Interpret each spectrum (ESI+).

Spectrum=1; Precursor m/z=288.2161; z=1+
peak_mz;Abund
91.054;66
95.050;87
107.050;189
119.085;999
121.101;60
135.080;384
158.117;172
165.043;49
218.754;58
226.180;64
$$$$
Tentative composition C15H30NO4+. This scan alone may not settle the call. Eluted at 691 s. CE 30.

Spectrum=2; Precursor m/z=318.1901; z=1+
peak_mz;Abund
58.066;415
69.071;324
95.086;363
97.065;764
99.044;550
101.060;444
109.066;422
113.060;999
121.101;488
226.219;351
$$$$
Peaks explained: 113.060 C6H9O2+, 99.044 C5H7O2+, 97.065 C6H9O+. Tentative composition C15H28NO6+. Eluted at 693 s. CE 30.

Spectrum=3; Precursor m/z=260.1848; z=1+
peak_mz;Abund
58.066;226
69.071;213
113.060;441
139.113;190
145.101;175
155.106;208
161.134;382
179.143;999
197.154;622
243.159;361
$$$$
The ion is C13H26NO4+. Eluted at 693 s. CE 30.

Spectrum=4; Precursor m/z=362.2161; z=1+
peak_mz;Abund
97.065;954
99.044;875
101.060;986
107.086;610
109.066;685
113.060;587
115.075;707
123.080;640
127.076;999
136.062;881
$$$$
Tentative composition C17H32NO7+. Eluted at 693 s. CE 30.

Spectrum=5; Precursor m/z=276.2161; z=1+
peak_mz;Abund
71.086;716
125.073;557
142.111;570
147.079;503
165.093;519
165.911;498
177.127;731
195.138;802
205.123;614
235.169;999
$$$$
Tentative composition C14H30NO4+. This scan alone may not settle the call. Some main peaks are unassigned, so the spectrum may be mixed. Eluted at 696 s. CE 30.

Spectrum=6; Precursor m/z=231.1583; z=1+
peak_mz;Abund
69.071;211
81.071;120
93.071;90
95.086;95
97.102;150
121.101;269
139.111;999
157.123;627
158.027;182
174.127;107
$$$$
Likely formula C12H22O4 ([M+H]+, ion C12H23O4+). Eluted at 695 s. CE 30.

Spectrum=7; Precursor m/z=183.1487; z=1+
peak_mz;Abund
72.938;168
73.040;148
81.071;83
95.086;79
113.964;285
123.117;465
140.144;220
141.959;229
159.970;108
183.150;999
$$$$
Tentative composition C10H19N2O+. Eluted at 696 s. CE 30.

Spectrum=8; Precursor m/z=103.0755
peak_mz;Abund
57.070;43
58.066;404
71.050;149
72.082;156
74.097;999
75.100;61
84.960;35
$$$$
Tentative composition C5H11O2+. Eluted at 696 s. CE 30.

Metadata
Organism or sample type: Homo sapiens
MS platform: Agilent 6545 QTOF
Preparation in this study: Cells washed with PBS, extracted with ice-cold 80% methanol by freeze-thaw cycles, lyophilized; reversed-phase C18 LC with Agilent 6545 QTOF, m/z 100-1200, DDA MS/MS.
Genotype: control (empty vector)
Material: breast cancer cells
Strain: MDA-MB-231
Extract: 80% methanol
Sample: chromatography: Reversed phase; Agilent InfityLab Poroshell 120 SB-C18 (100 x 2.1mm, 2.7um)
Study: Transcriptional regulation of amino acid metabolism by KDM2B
